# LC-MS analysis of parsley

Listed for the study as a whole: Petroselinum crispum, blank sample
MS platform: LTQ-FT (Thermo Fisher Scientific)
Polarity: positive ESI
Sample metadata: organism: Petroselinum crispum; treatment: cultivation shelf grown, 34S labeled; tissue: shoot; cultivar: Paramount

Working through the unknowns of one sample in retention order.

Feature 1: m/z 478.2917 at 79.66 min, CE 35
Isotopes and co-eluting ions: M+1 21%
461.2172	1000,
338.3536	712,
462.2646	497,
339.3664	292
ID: Tentative composition C23H45NO7P+. A better scan would help confirm this. Some main peaks are unassigned, so the spectrum may be mixed.

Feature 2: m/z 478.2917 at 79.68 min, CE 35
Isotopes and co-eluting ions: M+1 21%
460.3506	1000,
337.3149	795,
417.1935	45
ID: Tentative composition C23H45NO7P+. A better scan would help confirm this. Some main peaks are unassigned, so the spectrum may be mixed.

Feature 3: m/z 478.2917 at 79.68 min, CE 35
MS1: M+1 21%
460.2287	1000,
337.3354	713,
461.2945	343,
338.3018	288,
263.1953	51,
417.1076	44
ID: Tentative composition C23H45NO7P+. A better scan would help confirm this.

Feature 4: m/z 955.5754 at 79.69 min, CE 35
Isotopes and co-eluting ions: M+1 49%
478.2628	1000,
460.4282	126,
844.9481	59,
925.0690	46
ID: A weak lead: LPE 18:2, C23H44NO7P, [2M+H]+. This ion alone may not settle the call. (p = 0.55)

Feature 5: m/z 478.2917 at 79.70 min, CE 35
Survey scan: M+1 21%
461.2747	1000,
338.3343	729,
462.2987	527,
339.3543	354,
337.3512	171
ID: Tentative composition C23H45NO7P+. A better scan would help confirm this. Some main peaks are unassigned, so the spectrum may be mixed.

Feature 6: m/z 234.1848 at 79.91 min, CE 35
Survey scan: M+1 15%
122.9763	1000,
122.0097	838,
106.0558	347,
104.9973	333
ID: Tentative composition C15H24NO+. Some main peaks are unassigned, so the spectrum may be mixed.

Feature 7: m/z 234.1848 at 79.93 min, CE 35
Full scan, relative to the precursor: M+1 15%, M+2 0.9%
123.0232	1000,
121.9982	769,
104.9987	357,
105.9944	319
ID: Tentative composition C15H24NO+. Some main peaks are unassigned, so the spectrum may be mixed.

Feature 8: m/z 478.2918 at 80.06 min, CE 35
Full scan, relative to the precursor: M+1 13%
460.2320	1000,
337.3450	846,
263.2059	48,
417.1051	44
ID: Tentative composition C23H45NO7P+. A better scan would help confirm this. Some main peaks are unassigned, so the spectrum may be mixed.

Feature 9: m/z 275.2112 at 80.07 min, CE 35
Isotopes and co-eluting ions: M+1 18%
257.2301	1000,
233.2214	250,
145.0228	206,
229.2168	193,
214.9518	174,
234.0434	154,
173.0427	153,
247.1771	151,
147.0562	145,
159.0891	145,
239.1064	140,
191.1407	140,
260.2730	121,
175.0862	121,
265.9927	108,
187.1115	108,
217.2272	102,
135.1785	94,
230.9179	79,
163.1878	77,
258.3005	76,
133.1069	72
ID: No confident match or formula.

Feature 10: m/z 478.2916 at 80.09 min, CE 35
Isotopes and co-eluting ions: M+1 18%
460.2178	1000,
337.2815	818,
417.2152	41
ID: Tentative composition C23H45NO7P+. A better scan would help confirm this. Some main peaks are unassigned, so the spectrum may be mixed.

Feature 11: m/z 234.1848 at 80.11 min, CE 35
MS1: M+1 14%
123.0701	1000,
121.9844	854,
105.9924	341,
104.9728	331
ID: Tentative composition C15H24NO+. Some main peaks are unassigned, so the spectrum may be mixed.

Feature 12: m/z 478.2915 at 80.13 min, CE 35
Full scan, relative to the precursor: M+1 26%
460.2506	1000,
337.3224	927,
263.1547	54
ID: Tentative composition C23H45NO7P+. A better scan would help confirm this. Some main peaks are unassigned, so the spectrum may be mixed.

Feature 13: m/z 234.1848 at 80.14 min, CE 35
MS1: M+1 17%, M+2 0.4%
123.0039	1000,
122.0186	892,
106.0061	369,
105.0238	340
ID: Tentative composition C15H24NO+. Some main peaks are unassigned, so the spectrum may be mixed.

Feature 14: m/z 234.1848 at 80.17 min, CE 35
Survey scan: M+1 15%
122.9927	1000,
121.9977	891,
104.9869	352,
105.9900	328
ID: Tentative composition C15H24NO+. A better scan would help confirm this. Some main peaks are unassigned, so the spectrum may be mixed.

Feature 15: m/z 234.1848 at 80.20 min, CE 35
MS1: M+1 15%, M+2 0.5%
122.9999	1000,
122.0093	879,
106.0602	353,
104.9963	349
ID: Tentative composition C15H24NO+. A better scan would help confirm this. Some main peaks are unassigned, so the spectrum may be mixed.
